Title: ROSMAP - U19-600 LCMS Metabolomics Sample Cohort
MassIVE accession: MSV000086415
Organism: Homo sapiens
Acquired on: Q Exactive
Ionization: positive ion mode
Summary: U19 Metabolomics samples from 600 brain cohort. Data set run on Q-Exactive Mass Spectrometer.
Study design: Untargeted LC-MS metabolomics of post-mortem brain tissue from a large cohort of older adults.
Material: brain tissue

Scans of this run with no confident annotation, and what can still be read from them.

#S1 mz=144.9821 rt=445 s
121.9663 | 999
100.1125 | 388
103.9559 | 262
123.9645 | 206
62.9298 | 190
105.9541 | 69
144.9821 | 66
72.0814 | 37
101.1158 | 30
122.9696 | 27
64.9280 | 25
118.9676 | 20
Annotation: Reads as inorganic or metal-containing ion. Confidence 0.80.

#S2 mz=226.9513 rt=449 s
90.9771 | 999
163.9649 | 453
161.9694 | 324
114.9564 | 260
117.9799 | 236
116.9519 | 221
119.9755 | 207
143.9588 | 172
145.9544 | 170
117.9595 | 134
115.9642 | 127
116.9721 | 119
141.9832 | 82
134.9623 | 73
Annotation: Reads as inorganic or metal-containing ion. Confidence 0.80.

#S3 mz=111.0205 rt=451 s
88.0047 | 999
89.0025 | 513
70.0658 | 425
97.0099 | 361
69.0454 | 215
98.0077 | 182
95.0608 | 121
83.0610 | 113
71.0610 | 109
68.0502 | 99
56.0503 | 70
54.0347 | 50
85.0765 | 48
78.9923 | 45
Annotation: No annotation.

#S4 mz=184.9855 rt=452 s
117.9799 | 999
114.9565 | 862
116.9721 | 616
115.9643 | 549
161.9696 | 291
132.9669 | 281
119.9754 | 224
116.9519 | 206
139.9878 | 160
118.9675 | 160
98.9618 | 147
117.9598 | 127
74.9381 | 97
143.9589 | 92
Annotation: Reads as inorganic or metal-containing ion. This scan alone may not settle the call. Confidence 0.78.

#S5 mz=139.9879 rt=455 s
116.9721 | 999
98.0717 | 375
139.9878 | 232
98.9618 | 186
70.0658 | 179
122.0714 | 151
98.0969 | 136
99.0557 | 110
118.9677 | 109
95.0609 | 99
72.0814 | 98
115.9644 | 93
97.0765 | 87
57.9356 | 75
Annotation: Reads as inorganic or metal-containing ion. This scan alone may not settle the call. Confidence 0.78.

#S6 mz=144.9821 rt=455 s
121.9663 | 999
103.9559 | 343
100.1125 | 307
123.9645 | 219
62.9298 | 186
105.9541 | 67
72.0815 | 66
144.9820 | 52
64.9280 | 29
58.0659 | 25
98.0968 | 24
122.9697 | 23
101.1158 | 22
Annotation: Reads as inorganic or metal-containing ion. Confidence 0.80.

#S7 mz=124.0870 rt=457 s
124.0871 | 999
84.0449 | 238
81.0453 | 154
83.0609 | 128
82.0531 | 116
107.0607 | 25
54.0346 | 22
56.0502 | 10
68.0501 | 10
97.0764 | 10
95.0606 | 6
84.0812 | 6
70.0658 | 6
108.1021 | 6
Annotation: The ion is C6H10N3+. Confidence 0.96.
Peaks:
- 124.0871 C6H10N3+ precursor
- 107.0607 C6H7N2+ (NH3 lost)
- 97.0764 C5H9N2+ (HCN lost)
- 83.0609 C4H7N2+ (C2H3N lost)
- 81.0453 C4H5N2+ (C2H5N lost)
- 68.0501 C4H6N+ (C2H4N2 lost)
- 56.0502 C3H6N+ (C3H4N2 lost)
- 54.0346 C3H4N+ (C3H6N2 lost)

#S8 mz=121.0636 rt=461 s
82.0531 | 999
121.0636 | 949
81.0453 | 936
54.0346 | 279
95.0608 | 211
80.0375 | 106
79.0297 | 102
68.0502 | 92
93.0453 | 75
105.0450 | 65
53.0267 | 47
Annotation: Low-mass fragments fit 105.0450 C6H5N2+, 93.0453 C5H5N2+, 81.0453 C4H5N2+, 79.0297 C4H3N2+.

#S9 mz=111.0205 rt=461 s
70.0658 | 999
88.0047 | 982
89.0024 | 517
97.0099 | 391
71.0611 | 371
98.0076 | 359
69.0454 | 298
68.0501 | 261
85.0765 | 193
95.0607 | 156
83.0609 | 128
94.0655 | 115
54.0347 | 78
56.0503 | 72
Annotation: Unknown.

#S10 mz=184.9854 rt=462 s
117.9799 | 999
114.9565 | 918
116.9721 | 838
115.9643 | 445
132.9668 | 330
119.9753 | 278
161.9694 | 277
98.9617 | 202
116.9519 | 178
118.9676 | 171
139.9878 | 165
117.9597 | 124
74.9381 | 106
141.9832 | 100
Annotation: Reads as inorganic or metal-containing ion. Confidence 0.80.

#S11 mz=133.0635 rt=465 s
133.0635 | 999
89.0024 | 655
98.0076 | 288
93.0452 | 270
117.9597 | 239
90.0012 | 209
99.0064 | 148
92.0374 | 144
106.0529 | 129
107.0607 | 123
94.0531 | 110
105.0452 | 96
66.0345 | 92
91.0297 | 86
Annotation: Mass differences fit HCN to 106.0529. Low-mass fragments fit 105.0452 C6H5N2+, 93.0452 C5H5N2+.

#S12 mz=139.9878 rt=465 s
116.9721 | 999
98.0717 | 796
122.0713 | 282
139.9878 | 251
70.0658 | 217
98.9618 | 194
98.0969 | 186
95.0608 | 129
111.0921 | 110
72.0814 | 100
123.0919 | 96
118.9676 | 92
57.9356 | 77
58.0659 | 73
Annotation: Reads as inorganic or metal-containing ion. This scan alone may not settle the call. Confidence 0.78.

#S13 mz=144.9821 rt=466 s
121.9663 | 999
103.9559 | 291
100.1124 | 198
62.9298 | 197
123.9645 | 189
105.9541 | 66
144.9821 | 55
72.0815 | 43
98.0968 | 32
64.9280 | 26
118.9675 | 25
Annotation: Reads as inorganic or metal-containing ion. Confidence 0.80.

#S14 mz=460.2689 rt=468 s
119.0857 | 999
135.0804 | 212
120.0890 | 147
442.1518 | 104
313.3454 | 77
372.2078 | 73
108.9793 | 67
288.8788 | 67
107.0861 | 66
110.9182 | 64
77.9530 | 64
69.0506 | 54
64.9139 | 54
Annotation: Best ion formula, uncertain: C26H38NO6+. This scan alone may not settle the call. Confidence 0.89.
Peaks:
- 135.0804 C9H11O+
- 119.0857 C9H11+
- 107.0861 C8H11+

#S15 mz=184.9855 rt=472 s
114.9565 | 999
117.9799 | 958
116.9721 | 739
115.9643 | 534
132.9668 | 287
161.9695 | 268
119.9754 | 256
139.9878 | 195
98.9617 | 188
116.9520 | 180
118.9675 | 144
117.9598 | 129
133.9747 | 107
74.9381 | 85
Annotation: Reads as inorganic or metal-containing ion. Confidence 0.80.

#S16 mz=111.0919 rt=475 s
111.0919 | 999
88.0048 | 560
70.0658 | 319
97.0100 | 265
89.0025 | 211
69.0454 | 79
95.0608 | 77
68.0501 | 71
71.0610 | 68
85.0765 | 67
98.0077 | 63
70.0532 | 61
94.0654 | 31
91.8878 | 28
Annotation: The ion is C6H11N2+.

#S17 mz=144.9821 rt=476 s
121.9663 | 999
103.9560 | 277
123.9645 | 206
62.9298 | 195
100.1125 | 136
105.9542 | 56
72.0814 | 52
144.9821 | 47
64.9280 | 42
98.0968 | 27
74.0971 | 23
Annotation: Reads as inorganic or metal-containing ion. Confidence 0.80.

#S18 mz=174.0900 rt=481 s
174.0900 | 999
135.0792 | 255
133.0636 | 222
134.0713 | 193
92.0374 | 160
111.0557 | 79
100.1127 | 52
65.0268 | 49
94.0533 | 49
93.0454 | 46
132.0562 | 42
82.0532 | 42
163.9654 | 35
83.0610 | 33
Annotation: Low-mass fragments fit 134.0713 C7H8N3+, 132.0562 C7H6N3+.

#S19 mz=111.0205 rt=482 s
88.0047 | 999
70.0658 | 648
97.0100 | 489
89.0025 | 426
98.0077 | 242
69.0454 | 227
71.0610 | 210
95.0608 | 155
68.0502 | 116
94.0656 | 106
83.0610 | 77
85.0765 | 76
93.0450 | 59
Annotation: Unassigned.

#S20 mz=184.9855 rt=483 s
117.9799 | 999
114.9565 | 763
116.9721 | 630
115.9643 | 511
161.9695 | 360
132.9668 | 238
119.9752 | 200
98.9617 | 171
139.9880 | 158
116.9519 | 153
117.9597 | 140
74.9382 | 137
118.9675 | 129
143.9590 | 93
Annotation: Reads as inorganic or metal-containing ion. This scan alone may not settle the call. Confidence 0.78.

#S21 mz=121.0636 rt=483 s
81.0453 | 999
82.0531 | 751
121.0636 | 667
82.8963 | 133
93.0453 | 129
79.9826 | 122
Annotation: Low-mass fragments fit 93.0453 C5H5N2+, 81.0453 C4H5N2+.

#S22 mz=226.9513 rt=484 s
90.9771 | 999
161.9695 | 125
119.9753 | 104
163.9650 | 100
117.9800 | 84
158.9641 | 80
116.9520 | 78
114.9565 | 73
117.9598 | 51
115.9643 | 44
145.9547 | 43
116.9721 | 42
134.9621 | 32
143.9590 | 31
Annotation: Reads as inorganic or metal-containing ion. Confidence 0.80.

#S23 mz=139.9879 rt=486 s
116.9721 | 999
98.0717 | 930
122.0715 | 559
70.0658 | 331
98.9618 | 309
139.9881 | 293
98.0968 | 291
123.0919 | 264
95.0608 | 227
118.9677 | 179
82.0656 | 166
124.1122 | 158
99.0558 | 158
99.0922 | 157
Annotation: Reads as inorganic or metal-containing ion. This scan alone may not settle the call. Confidence 0.78.

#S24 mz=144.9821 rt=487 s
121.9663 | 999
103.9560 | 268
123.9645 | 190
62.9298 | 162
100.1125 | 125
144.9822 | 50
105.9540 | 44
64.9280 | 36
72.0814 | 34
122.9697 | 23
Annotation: Reads as inorganic or metal-containing ion. Confidence 0.80.

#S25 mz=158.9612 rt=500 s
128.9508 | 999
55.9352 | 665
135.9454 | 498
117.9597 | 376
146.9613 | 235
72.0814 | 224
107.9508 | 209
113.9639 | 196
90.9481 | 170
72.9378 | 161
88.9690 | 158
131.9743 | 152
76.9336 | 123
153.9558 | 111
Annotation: Reads as inorganic or metal-containing ion. Confidence 0.80.

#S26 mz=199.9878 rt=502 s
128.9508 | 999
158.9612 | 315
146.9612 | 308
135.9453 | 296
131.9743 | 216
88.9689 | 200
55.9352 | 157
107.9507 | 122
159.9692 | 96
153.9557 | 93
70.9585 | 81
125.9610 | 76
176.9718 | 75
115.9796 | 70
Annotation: Reads as inorganic or metal-containing ion. Confidence 0.80.

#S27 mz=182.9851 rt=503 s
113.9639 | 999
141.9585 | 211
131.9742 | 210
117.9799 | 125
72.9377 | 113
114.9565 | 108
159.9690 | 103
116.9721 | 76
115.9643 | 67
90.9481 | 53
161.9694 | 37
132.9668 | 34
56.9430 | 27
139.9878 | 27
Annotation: Reads as inorganic or metal-containing ion. Confidence 0.80.

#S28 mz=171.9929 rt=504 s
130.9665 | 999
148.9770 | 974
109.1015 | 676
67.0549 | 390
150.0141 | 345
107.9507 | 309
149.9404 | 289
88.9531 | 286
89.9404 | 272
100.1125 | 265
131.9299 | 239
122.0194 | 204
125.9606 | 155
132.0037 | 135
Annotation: Likely iron adduct ion: FeC4H8N2O2+. Confidence 0.95.

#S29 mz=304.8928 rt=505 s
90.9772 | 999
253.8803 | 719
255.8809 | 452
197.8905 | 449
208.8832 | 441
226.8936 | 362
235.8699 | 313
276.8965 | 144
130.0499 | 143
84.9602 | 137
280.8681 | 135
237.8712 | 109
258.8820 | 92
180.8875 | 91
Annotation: Reads as inorganic or metal-containing ion. Confidence 0.80.
